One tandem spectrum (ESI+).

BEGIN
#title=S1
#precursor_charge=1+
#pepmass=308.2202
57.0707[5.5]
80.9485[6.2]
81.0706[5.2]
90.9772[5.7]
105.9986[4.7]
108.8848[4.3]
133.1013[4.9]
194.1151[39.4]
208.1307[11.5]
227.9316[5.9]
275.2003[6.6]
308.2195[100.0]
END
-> Tentative composition C16H31NNaO3+. This scan alone may not settle the call. RT = 242 s.
Fragment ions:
57.0707: C4H9+
81.0706: C6H9+
133.1013: C10H13+
194.1151: C9H17NNaO2+
208.1307: C10H19NNaO2+
308.2195: C16H31NNaO3+ precursor
Structure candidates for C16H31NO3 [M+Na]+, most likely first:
Gly-C14:0, CCCCCCCCCCCCCC(=O)NCC(=O)O, p=0.13
none of these, p=0.87

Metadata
Mass spectrometer: Q Exactive
Study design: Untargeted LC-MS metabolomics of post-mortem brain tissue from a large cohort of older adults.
Run type: blank
Dataset: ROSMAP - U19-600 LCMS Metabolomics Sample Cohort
